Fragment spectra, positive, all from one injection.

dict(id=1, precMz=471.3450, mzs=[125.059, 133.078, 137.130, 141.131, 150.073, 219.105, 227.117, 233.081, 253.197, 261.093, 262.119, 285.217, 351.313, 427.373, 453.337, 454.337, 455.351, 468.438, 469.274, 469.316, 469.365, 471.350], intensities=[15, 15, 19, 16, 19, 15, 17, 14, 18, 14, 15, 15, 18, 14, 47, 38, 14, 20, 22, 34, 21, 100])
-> Tentative composition C30H47O4+. Some main peaks are unassigned, so the spectrum may be mixed. RT = 441 s

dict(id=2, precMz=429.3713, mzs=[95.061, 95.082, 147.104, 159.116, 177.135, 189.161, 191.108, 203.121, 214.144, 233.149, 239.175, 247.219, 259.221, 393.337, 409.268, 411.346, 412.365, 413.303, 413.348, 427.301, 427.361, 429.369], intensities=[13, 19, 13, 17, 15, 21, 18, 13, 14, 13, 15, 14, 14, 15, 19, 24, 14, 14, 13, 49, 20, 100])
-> Tentative composition C29H49O2+. A better scan would help confirm this. Some main peaks are unassigned, so the spectrum may be mixed. RT = 446 s

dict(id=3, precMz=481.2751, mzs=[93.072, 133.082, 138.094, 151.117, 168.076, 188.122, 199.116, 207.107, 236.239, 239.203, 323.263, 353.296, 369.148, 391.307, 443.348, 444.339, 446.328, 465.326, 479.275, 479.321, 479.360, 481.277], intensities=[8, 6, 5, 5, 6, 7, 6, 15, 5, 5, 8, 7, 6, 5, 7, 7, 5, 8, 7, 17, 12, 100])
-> Tentative composition C24H42NaO8+. Another ion of the same compound would help confirm this. RT = 448 s

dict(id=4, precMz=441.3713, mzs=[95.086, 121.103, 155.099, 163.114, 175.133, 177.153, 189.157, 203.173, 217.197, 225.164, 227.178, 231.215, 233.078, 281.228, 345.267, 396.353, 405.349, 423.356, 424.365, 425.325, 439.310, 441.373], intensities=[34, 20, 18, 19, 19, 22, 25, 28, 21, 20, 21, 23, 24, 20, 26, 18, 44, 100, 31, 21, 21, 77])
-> Tentative composition C30H49O2+. Some main peaks are unassigned, so the spectrum may be mixed. RT = 452 s

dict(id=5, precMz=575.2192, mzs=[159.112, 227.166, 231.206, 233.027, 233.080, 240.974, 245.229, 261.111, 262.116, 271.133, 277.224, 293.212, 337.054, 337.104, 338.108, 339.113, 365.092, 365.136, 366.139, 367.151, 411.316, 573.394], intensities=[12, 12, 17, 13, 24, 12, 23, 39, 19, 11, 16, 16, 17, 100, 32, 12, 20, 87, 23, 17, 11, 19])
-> C31H36NaO9+; most likely C31H36O9 as [M+Na]+. No structure assigned. A better scan would help confirm this. (p = 0.72). RT = 452 s.
Peak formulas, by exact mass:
  m/z 227.166 C13H23O3+
  m/z 233.027 C6H10NaO8+
  m/z 245.229 C18H29+

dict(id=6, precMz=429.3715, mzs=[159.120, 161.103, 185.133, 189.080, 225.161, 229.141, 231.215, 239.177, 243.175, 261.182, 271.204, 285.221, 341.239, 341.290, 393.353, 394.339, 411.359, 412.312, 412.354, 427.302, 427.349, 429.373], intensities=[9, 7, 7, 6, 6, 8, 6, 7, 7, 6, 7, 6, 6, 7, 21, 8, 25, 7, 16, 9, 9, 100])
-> Ion formula C29H49O2+; adduct and structure open. RT = 453 s

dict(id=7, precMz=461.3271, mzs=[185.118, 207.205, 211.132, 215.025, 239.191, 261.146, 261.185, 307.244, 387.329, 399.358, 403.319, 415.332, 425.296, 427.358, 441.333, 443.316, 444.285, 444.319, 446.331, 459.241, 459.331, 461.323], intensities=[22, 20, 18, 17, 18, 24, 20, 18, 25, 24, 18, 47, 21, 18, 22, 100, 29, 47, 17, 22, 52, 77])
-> Tentative composition C28H45O5+. A better scan would help confirm this. Some main peaks are unassigned, so the spectrum may be mixed. RT = 453 s

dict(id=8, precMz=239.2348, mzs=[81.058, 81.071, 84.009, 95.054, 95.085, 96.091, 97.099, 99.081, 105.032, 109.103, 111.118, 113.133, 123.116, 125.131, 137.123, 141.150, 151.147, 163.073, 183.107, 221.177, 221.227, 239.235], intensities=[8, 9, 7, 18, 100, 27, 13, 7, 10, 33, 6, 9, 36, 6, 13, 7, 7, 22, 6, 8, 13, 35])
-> C16H31O+; most likely C16H32O2 as [M+H-H2O]+. No structure assigned. A better scan would help confirm this. (p = 0.84). RT = 457 s.
Candidates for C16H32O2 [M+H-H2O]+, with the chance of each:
  42% Palmitic acid, CCCCCCCCCCCCCCCC(=O)O
  3% 2,3-dimethyltetradecanoic acid, CCCCCCCCCCCC(C)C(C)C(=O)O
  55% none of these
Peak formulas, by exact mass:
  m/z 81.071 C6H9+ (loss of C10H22O)
  m/z 95.085 C7H11+ (loss of C9H20O)
  m/z 99.081 C6H11O+ (loss of C10H20)
  m/z 109.103 C8H13+ (loss of C8H18O)
  m/z 111.118 C8H15+ (loss of C8H16O)
  m/z 113.133 C8H17+ (loss of C8H14O)
  m/z 123.116 C9H15+ (loss of C7H16O)
  m/z 125.131 C9H17+ (loss of C7H14O)
  m/z 151.147 C11H19+ (loss of C5H12O)
  m/z 221.227 C16H29+ (loss of H2O)
  m/z 239.235 C16H31O+ precursor

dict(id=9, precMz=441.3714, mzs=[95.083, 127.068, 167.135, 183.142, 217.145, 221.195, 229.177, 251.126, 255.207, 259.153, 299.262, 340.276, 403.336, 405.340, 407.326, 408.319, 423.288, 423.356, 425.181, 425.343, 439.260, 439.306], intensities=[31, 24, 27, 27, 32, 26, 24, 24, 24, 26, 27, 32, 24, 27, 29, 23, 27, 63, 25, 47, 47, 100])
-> Ion formula C30H49O2+; adduct and structure open. A better scan would help confirm this. Some main peaks are unassigned, so the spectrum may be mixed. RT = 458 s

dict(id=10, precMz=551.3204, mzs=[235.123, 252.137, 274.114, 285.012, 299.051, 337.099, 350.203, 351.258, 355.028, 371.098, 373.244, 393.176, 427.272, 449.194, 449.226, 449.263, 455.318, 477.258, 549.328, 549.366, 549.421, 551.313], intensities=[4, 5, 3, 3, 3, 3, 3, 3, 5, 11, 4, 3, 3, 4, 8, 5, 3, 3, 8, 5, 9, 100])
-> Tentative composition C28H48NaO9+. Another ion of the same compound would help confirm this. RT = 459 s

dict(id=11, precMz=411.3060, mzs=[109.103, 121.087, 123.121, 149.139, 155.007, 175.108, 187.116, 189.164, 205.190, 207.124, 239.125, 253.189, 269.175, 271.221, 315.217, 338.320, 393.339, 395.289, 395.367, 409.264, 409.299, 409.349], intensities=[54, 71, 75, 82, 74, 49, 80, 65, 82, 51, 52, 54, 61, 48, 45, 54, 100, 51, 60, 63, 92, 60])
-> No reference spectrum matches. No formula scored well. Fragments with one fitting formula: 149.139 C5H17N4O+. RT = 459 s

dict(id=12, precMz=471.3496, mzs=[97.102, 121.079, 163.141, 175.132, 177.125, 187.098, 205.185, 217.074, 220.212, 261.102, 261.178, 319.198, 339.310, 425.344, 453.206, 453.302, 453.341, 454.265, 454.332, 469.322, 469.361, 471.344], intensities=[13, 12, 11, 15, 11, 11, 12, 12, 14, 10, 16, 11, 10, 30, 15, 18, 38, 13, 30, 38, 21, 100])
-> Tentative composition C30H47O4+. A better scan would help confirm this. RT = 460 s

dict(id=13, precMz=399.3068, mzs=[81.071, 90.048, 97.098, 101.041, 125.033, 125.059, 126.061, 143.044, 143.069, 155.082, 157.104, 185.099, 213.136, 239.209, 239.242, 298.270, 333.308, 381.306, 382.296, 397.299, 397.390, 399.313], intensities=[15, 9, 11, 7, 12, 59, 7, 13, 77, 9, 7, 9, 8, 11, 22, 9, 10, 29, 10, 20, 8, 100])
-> Tentative composition C23H43O5+. A better scan would help confirm this. RT = 462 s

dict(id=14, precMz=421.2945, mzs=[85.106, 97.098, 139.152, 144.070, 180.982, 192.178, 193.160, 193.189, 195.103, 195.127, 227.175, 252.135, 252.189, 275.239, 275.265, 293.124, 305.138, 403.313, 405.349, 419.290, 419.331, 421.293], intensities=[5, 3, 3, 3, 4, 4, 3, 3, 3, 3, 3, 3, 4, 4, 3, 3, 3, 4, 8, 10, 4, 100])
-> Tentative composition C23H42NaO5+. Another ion of the same compound would help confirm this. RT = 462 s

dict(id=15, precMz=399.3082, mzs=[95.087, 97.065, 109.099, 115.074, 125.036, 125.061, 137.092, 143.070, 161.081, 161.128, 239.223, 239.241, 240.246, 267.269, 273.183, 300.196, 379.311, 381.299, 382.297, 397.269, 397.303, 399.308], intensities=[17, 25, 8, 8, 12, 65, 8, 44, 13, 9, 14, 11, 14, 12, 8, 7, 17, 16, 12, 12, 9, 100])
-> Tentative composition C23H43O5+. (p = 0.59). RT = 463 s.
Peak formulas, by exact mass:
  m/z 97.065 C6H9O+
  m/z 115.074 C6H11O2+
  m/z 125.061 C7H9O2+
  m/z 143.070 C7H11O3+
  m/z 161.081 C7H13O4+
  m/z 267.269 C18H35O+ (loss of C5H8O4)
  m/z 381.299 C23H41O4+ (loss of H2O)

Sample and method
Source: Homo sapiens
Acquired on: maXis
Study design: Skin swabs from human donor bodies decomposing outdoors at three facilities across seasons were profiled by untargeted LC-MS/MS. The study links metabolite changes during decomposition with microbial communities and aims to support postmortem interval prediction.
Treatment: decomposition of donor body outdoors
Method: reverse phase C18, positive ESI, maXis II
Material: skin swab
Clinical group: deceased
Extract: 80% methanol
Title: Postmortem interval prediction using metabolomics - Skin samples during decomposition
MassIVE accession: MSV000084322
